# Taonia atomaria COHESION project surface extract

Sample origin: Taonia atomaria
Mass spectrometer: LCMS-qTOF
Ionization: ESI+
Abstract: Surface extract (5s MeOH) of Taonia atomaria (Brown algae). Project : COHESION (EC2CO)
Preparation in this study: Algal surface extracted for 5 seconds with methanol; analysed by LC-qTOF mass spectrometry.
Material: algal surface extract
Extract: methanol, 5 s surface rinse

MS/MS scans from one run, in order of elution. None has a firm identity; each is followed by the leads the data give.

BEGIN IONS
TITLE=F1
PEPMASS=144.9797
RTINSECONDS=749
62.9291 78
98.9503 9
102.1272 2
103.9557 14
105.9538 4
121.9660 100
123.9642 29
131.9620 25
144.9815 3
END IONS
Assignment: Likely inorganic or metal-containing ion. Estimated probability 0.80.

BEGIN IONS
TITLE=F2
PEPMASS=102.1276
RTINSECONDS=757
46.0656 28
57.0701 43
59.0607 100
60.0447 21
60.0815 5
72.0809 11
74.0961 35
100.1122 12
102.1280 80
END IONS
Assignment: Likely formula C6H15N ([M+H]+, ion C6H16N+).

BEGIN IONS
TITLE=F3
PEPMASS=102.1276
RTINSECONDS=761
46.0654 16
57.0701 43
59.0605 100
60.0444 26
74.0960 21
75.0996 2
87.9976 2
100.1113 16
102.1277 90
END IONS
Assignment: Likely formula C6H15N ([M+H]+, ion C6H16N+).

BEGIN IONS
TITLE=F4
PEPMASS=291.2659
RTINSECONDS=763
57.0699 14 C4H9+
62.9816 3
71.0855 6 C5H11+
85.1015 3 C6H13+
123.0805 8 C8H11O+
136.0883 3
137.0960 40 C9H13O+
138.0992 5
149.0947 2
150.1033 4
151.1107 4
164.1200 5 C11H16O+•
165.1257 2
178.1338 2
193.1576 3 C13H21O+
207.1737 2 C14H23O+
210.9970 5
221.1892 2 C15H25O+
235.2047 7 C16H27O+
289.1619 3
289.2523 3
291.2681 100 precursor
END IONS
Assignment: Ion formula probably C20H35O+. Estimated probability 0.79.

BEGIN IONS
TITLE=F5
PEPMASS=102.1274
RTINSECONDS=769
46.0659 22 C2H8N+
55.0548 4 C4H7+
57.0702 63 C4H9+
59.0605 94
60.0797 5
72.0815 10 C4H10N+
74.0961 28 C4H12N+
100.1122 18
102.1281 100 precursor
END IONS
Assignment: Likely formula C6H15N ([M+H]+, ion C6H16N+). Likely class: Organonitrogen compounds. Estimated probability 0.99.

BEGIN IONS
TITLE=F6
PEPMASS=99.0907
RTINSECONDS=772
45.0540 3
54.0342 8 C3H4N+
55.0542 24 C4H7+
59.0606 100 C2H7N2+
71.0719 11
99.0925 27 precursor
END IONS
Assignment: Likely formula C5H10N2 ([M+H]+, ion C5H11N2+). Likely class: Organonitrogen compounds. Estimated probability 0.89.
Candidates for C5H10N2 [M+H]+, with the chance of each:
1-but-3-ynyl-1-methylhydrazine, C#CCCN(C)N (0.12)
1,1-dimethyl-2-prop-1-ynylhydrazine, CC#CNN(C)C (0.05)
xi-4,5-Dihydro-2,4(5)-dimethyl-1H-imidazole, CC1=NC(C)CN1 (0.05)
something else (0.78)

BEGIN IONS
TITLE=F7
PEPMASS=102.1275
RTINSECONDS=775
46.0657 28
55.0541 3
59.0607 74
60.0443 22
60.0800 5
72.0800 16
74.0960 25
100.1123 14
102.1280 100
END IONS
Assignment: Likely formula C6H15N ([M+H]+, ion C6H16N+).

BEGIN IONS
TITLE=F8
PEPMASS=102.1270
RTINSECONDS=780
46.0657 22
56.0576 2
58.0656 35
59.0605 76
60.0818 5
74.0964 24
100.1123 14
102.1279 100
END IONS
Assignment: Likely formula C6H15N ([M+H]+, ion C6H16N+).

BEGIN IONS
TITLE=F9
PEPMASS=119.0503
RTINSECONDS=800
46.9949 2
57.0337 88 C3H5O+
61.0108 76 C2H5S+
62.0183 18
63.0258 11 C2H7S+
75.0441 100
77.0416 9 C3H9S+
89.0055 2
104.0290 12
119.0523 57 precursor
END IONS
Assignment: Likely formula C5H10OS ([M+H]+, ion C5H11OS+). Estimated probability 0.86.

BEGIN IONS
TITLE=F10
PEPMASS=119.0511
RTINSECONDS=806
46.9953 2
57.0338 60 C3H5O+
61.0107 73 C2H5S+
62.0186 24
63.0267 8 C2H7S+
71.0489 1
75.0441 100
77.0420 10 C3H9S+
87.0262 2
104.0291 11
119.0527 51 precursor
END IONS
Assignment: Composition C5H11OS+; not identified further. Likely class: Organooxygen compounds. Estimated probability 0.98.

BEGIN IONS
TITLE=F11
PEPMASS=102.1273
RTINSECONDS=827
45.0558 2
46.0655 27 C2H8N+
57.0702 55 C4H9+
59.0605 70
60.0808 4 C3H10N+
70.0655 2
72.0800 13 C4H10N+
74.0967 35 C4H12N+
83.0854 5
100.1119 34
102.1281 100 precursor
END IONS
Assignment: Likely formula C6H15N ([M+H]+, ion C6H16N+). Likely class: Organonitrogen compounds. Estimated probability 0.99.
Candidates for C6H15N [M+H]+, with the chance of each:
N,N-dimethylbutylamine, CCCCN(C)C (0.36)
Triethylamine, CCN(CC)CC (0.11)
hexylamine, CCCCCCN (0.04)
something else (0.49)

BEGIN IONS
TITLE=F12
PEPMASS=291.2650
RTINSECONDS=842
57.0700 21 C4H9+
62.9814 1
71.0854 4 C5H11+
85.1015 3 C6H13+
123.0806 6 C8H11O+
127.1230 2
136.0890 2
137.0960 37 C9H13O+
138.0994 4
139.1117 1
151.1113 4 C10H15O+
164.1191 4 C11H16O+•
178.1348 2
179.1439 1
207.1747 2 C14H23O+
210.9968 3
220.1825 1
221.1899 2 C15H25O+
235.2067 8 C16H27O+
289.1635 2
289.2538 3
291.2685 100 precursor
END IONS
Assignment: Ion formula probably C20H35O+. Estimated probability 0.79.

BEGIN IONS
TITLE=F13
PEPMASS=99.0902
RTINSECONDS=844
45.0460 4
54.0338 10 C3H4N+
55.0544 39 C4H7+
59.0607 100 C2H7N2+
60.0446 31
71.0601 34 C3H7N2+
99.0924 35 precursor
END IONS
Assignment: Likely formula C5H10N2 ([M+H]+, ion C5H11N2+). Estimated probability 0.72.

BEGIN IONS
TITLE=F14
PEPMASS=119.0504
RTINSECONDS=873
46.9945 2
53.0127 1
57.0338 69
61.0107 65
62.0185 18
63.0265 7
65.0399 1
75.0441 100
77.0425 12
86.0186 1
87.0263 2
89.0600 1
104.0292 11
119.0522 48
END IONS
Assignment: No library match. Formula: undetermined.

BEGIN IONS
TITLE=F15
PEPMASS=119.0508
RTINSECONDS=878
44.9799 2
46.9951 2
53.0139 1
57.0337 76 C3H5O+
60.0445 26
61.0108 81 C2H5S+
62.0186 21
63.0262 7 C2H7S+
71.0499 2
75.0442 100
77.0421 11 C3H9S+
85.0107 2
89.0596 1
104.0290 10
119.0522 50 precursor
END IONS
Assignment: Composition C5H11OS+; not identified further. Likely class: Organooxygen compounds. Estimated probability 0.98.

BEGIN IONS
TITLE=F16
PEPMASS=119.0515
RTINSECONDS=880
46.9954 3
57.0337 71 C3H5O+
61.0107 65 C2H5S+
63.0262 5 C2H7S+
71.0493 3
72.0804 1
75.0443 100
77.0417 9 C3H9S+
87.0271 2
91.0564 1
104.0299 13
119.0525 47 precursor
END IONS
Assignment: Composition C5H11OS+; not identified further. Likely class: Organooxygen compounds. Estimated probability 0.98.

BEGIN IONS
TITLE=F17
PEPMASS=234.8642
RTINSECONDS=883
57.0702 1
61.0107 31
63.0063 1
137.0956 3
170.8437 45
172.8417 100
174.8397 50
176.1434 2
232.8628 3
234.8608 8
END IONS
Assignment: Likely inorganic or metal-containing ion. Estimated probability 0.80.

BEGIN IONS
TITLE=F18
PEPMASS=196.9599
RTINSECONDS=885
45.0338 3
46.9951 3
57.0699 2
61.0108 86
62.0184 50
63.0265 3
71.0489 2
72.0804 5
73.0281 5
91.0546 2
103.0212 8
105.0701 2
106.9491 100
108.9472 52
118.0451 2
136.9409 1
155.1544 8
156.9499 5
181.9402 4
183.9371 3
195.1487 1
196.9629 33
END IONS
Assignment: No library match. Formula: undetermined.

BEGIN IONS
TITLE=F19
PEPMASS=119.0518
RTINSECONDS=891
44.9801 1
46.9956 2
57.0337 74 C3H5O+
58.0365 2
61.0108 84 C2H5S+
62.0186 20
63.0265 14 C2H7S+
65.0401 1
71.0482 3
75.0442 100
77.0417 10 C3H9S+
86.0183 2
89.0578 1
104.0291 10
119.0527 46 precursor
END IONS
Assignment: Composition C5H11OS+; not identified further. Likely class: Organooxygen compounds. Estimated probability 0.98.

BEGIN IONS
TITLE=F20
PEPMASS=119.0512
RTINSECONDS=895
45.9875 2
53.0135 2
57.0337 81 C3H5O+
61.0107 79 C2H5S+
63.0264 8 C2H7S+
65.0388 2
71.0494 1
75.0441 100
77.0417 12 C3H9S+
79.0214 2
87.0267 2
104.0290 7
119.0525 58 precursor
END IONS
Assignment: Composition C5H11OS+; not identified further. Likely class: Organooxygen compounds. Estimated probability 0.98.

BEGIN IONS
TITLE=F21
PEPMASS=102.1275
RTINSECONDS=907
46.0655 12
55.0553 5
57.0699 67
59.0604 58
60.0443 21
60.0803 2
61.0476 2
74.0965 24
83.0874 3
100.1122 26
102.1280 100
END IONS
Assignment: Likely formula C6H15N ([M+H]+, ion C6H16N+).

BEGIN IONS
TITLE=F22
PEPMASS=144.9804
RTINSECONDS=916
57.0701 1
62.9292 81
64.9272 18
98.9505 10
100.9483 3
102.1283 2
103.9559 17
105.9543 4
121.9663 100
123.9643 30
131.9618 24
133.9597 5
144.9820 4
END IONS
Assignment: Likely inorganic or metal-containing ion. Estimated probability 0.80.
